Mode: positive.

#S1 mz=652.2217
217.046 = 11
247.061 = 11
248.094 = 6
259.999 = 6
271.069 = 10
318.040 = 8
333.057 = 13 (C16H13O8+)
382.128 = 11 (C21H20NO6+)
385.109 = 6 (C17H21O10+)
400.142 = 15 (C14H26NO12+)
401.144 = 12 (C18H25O10+)
466.171 = 6
466.548 = 8
484.158 = 14 (C25H26NO9+ (loss of C5H12O6))
520.178 = 6 (C25H30NO11+ (loss of C5H8O4))
524.547 = 6
649.187 = 11
652.228 = 100 (C30H38NO15+ precursor)
-> Ion formula probably C30H38NO15+. This ion alone may not settle the call. (p = 0.57). Retention time: 112 s.

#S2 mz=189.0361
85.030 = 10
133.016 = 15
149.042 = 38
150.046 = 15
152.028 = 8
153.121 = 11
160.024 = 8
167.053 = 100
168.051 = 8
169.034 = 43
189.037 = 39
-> Reads as siloxane background ion. (p = 0.95). Retention time: 142 s.

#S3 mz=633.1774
75.048 = 6
85.030 = 6
90.953 = 5
107.045 = 4 (C5H8NaO+)
116.985 = 5
154.022 = 6
175.072 = 9 (C9H12NaO2+)
195.041 = 7 (C11H8NaO2+)
234.194 = 4
326.042 = 5
341.030 = 5
378.062 = 6
463.148 = 5
476.117 = 12
588.243 = 6
630.675 = 7
631.174 = 15
633.177 = 100
-> Composition C28H34NaO15+; not identified further. This scan alone may not settle the call. (p = 0.98). Retention time: 150 s.

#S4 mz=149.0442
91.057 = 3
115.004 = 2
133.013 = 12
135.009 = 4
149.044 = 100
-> Composition C4H6N4NaO+; not identified further. This scan alone may not settle the call. Retention time: 143 s.

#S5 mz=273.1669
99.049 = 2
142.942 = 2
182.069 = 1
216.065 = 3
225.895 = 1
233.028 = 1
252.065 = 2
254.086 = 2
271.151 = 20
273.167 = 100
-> Ion formula probably C12H26NaO5+. This ion alone may not settle the call. Retention time: 136 s.

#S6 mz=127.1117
83.089 = 10
98.983 = 12
109.064 = 11
109.102 = 34 (C8H13+ (loss of H2O))
127.112 = 100 (C8H15O+ precursor)
-> C8H15O+; most likely C8H14O as [M+H]+. No structure assigned. (p = 0.87). Retention time: 113 s.
Candidates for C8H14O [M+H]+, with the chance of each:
- 3,5-dimethylcyclohexanone, CC1CC(=O)CC(C)C1 37%
- 2,4,4-trimethylcyclopentan-1-one, CC1CC(C)(C)CC1=O 9%
- 4-methyl-2-methylidenecyclohexan-1-ol, C=C1CC(C)CCC1O 6%
- other 48%

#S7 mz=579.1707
271.060 = 100 (C15H11O5+)
272.064 = 17
273.073 = 6 (C15H13O5+)
433.110 = 25 (C21H21O10+ (loss of C6H10O4))
579.172 = 13 (C27H31O14+ precursor)
-> [M+H]+ of C27H30O14; a weak lead is Isorhoifolin, CC1OC(OCC2OC(Oc3cc(O)c4c(=O)cc(-c5ccc(O)cc5)oc4c3)C(O)C(O)C2O)C(O)C(O)C1O or something close to it. (p = 0.68). Retention time: 149 s.
Candidates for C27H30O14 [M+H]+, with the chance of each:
- Isorhoifolin, CC1OC(OCC2OC(Oc3cc(O)c4c(=O)cc(-c5ccc(O)cc5)oc4c3)C(O)C(O)C2O)C(O)C(O)C1O 68%
- other 32%

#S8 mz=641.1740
163.058 = 7 (C6H11O5+)
195.016 = 7
215.164 = 7 (C12H23O3+)
217.054 = 7 (C5H13O9+)
219.101 = 8 (C13H15O3+)
256.044 = 10
261.039 = 8 (C13H9O6+)
302.043 = 21
317.064 = 100 (C16H13O7+)
318.068 = 15
324.147 = 7
332.053 = 8
365.130 = 7
375.040 = 8 (C10H15O15+)
447.219 = 9
456.137 = 7
495.113 = 11 (C22H23O13+ (loss of C6H10O4))
620.141 = 11
-> Likely Isorhamnetin-3,7-di-O-glucoside, COc1cc(-c2oc3cc(OC4OC(CO)C(O)C(O)C4O)cc(O)c3c(=O)c2OC2OC(CO)C(O)C(O)C2O)ccc1O or a close isomer (C28H32O17, [M+H]+). (p = 0.75). Retention time: 137 s.

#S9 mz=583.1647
121.028 = 56 (C7H5O2+)
123.031 = 15
163.040 = 24 (C9H7O3+)
195.029 = 18 (C9H7O5+)
219.027 = 17 (C11H7O5+)
249.041 = 22
261.039 = 23 (C13H9O6+)
283.057 = 19 (C16H11O5+)
297.062 = 26 (C13H13O8+)
313.063 = 25
331.078 = 17 (C17H15O7+)
337.072 = 23 (C12H17O11+)
339.091 = 12 (C12H19O11+)
355.089 = 16 (C12H19O12+)
367.086 = 18 (C13H19O12+)
415.103 = 31
433.109 = 100 (C21H21O10+ (loss of C5H10O5))
451.123 = 28 (C21H23O11+ (loss of C5H8O4))
-> Ion formula probably C26H31O15+. (p = 0.83). Retention time: 102 s.

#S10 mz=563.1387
143.074 = 8
145.028 = 37 (C9H5O2+)
151.045 = 14
167.072 = 8
177.053 = 100 (C10H9O3+)
178.054 = 8
195.022 = 6
216.112 = 7
234.064 = 7
235.046 = 8 (C8H11O8+)
245.022 = 7
249.047 = 8 (C5H13O11+)
300.067 = 9
324.072 = 8
343.063 = 6 (C14H15O10+)
409.176 = 7
422.085 = 8
549.100 = 9
-> Ion formula probably C26H27O14+. This scan alone may not settle the call. (p = 0.80). Retention time: 146 s.
Candidates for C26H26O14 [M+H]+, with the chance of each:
- COc1cc(C=CC(=O)OC(C(=O)O)C(O)C(OC(=O)C=Cc2ccc(O)c(OC)c2)C(O)C(=O)O)ccc1O 19%
- COc1cc(C=CC(=O)OC(C(=O)O)C(O)C(O)C(OC(=O)C=Cc2ccc(O)c(OC)c2)C(=O)O)ccc1O (in silico) 6%
- other 75%

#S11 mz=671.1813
145.048 = 4
332.050 = 15
347.077 = 100 (C17H15O8+)
348.077 = 16
509.130 = 7 (C23H25O13+ (loss of C6H10O5))
-> C29H35O18+; most likely C29H34O18 as [M+H]+. No structure assigned. Class: Flavonoids. (p = 0.98). Retention time: 134 s.
Candidates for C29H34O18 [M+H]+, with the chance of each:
- COc1cc(-c2oc3cc(O)c(OC)c(O)c3c(=O)c2OC2OC(COC3OC(CO)C(O)C(O)C3O)C(O)C(O)C2O)ccc1O 8%
- Limocitrin 3-O-sophoroside, COc1cc(-c2oc3c(OC)c(O)cc(O)c3c(=O)c2OC2OC(CO)C(O)C(O)C2OC2OC(CO)C(O)C(O)C2O)ccc1O 3%
- COc1cc(-c2oc3c(OC)c(O)cc(O)c3c(=O)c2OC2OC(COC3OC(CO)C(O)C(O)C3O)C(O)C(O)C2O)ccc1O (in silico) 3%
- other 86%

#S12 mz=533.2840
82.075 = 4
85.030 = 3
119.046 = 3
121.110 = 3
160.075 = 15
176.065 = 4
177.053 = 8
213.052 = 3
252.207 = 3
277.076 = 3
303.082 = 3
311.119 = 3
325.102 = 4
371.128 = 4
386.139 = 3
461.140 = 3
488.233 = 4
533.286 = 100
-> No confident formula. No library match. Retention time: 157 s.

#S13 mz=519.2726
93.070 = 10 (C7H9+)
109.019 = 6
121.101 = 19 (C9H13+)
127.038 = 6 (C6H7O3+)
133.083 = 6
147.043 = 9 (C9H7O2+)
148.076 = 10 (C9H10NO+)
160.076 = 9 (C10H10NO+)
172.073 = 8
177.054 = 7 (C10H9O3+)
178.084 = 9 (C10H12NO2+)
191.119 = 24
240.097 = 7
253.171 = 6 (C17H21N2+)
259.016 = 7
268.166 = 6
284.098 = 12
519.271 = 100 (C27H39N2O8+ precursor)
-> C27H39N2O8+; most likely C27H38N2O8 as [M+H]+. No structure assigned. This scan alone may not settle the call. (p = 0.71). Retention time: 155 s.

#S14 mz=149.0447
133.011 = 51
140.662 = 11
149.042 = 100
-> Ion formula probably C4H6N4NaO+. This scan alone may not settle the call. (p = 0.84). Retention time: 143 s.

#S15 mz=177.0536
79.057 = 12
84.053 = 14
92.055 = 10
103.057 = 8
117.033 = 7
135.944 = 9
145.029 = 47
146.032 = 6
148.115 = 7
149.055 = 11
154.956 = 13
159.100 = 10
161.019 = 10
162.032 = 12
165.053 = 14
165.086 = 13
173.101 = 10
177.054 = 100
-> Ion formula probably C10H9O3+. Possibly formed in the source. Retention time: 116 s.

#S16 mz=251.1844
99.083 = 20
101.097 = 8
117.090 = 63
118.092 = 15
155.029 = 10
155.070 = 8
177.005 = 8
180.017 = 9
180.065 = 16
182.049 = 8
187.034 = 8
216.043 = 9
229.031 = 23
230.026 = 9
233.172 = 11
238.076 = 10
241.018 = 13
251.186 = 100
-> Ion formula probably C12H27O5+. This scan alone may not settle the call. Retention time: 144 s.

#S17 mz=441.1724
133.052 = 1
135.117 = 1 (C10H15+)
200.985 = 1 (C3H5O10+)
213.156 = 1
243.046 = 1 (C8H12NaO7+ (loss of C11H18O3))
253.143 = 1 (C14H21O4+ (loss of C5H9NaO6))
271.038 = 2
271.075 = 1
287.034 = 1 (C9H12NaO9+ (loss of C10H18O))
289.052 = 3
355.175 = 5
356.266 = 1
379.173 = 2 (C18H28NaO7+ (loss of CH2O3))
397.185 = 11 (C18H30NaO8+ (loss of CO2))
398.191 = 3
409.082 = 1
423.162 = 5 (C19H28NaO9+ (loss of H2O))
441.172 = 100 (C19H30NaO10+ precursor)
-> Ion formula probably C19H30NaO10+. (p = 0.83). Retention time: 155 s.

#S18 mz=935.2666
177.055 = 15 (C10H9O3+)
195.022 = 23
273.049 = 14
286.044 = 18
301.069 = 91 (C16H13O6+)
303.087 = 100 (C16H15O6+)
304.091 = 14
359.045 = 21
377.052 = 38
395.061 = 35 (C17H15O11+)
419.064 = 20 (C12H19O16+)
449.142 = 14 (C22H25O10+)
463.122 = 15 (C22H23O11+)
630.171 = 24
630.668 = 18
649.139 = 15
667.156 = 45 (C22H35O23+)
685.165 = 23
-> Ion formula probably C39H51O26+. (p = 0.59). Retention time: 164 s.

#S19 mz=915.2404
127.038 = 19 (C6H7O3+)
145.051 = 16
187.060 = 5 (C8H11O5+)
247.932 = 6
253.069 = 5 (C12H13O6+)
271.084 = 18
303.049 = 100 (C15H11O7+)
304.053 = 11
307.101 = 6 (C12H19O9+)
307.128 = 5
415.125 = 5 (C18H23O11+)
433.135 = 14 (C18H25O12+)
434.140 = 5
441.156 = 5
451.146 = 8
677.978 = 7
753.196 = 13
754.181 = 6
-> C39H47O25+; most likely C39H46O25 as [M+H]+. No structure assigned. (p = 0.87). Retention time: 155 s.

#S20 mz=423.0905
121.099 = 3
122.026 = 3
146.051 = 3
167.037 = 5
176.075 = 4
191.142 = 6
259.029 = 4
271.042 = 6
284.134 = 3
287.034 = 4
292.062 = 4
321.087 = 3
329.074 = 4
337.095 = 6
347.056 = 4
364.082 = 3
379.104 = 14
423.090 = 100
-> Ion formula probably C17H20NaO11+. This scan alone may not settle the call. Retention time: 147 s.

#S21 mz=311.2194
145.025 = 10
163.040 = 12
167.105 = 100
168.105 = 14
185.113 = 8 (C8H18NaO3+ (loss of C8H14O))
189.085 = 11
249.026 = 14
289.160 = 8
-> Ion formula probably C16H32NaO4+. This scan alone may not settle the call. (p = 0.83). Retention time: 128 s.

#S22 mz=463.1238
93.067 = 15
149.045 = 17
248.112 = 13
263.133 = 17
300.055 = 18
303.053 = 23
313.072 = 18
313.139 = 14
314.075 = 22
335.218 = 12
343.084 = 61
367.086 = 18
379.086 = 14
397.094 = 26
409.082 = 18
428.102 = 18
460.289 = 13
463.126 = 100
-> Composition C22H23O11+; not identified further. This scan alone may not settle the call. Some main peaks are unassigned, so the spectrum may be mixed. Retention time: 139 s.

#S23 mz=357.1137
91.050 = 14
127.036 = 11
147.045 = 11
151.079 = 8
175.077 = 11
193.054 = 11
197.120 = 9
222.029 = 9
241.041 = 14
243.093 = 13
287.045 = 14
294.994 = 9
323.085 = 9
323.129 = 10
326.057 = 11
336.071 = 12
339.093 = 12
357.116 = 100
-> Composition C14H22NaO9+; not identified further. This ion alone may not settle the call. Retention time: 119 s.

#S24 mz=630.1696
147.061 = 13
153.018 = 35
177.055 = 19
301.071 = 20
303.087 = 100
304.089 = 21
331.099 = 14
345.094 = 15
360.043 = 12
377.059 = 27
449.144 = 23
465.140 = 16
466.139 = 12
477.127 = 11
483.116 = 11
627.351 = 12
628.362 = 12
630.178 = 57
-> No confident formula. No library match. Retention time: 162 s.

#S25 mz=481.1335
151.040 = 74 (C8H7O3+)
177.057 = 21
193.048 = 34 (C10H9O4+)
195.024 = 28
249.036 = 23
279.050 = 26 (C13H11O7+)
297.065 = 50
313.070 = 24 (C17H13O6+ (loss of C5H12O6))
325.069 = 27
343.079 = 34 (C18H15O7+ (loss of C4H10O5))
361.087 = 91 (C18H17O8+ (loss of C4H8O4))
361.119 = 25
385.090 = 34 (C20H17O8+ (loss of C2H8O4))
445.116 = 64
463.124 = 100 (C22H23O11+ (loss of H2O))
464.129 = 34
479.241 = 26
481.137 = 47 (C22H25O12+ precursor)
-> Ion formula probably C22H25O12+. This ion alone may not settle the call. (p = 0.55). Retention time: 124 s.

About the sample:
Source: Citrus sinensis
Mass spectrometer: maXis 4G
Study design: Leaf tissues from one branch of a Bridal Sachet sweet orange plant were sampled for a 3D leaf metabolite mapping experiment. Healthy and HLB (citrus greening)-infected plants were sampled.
Material: leaf
Extract: ethanol (100%)
Title: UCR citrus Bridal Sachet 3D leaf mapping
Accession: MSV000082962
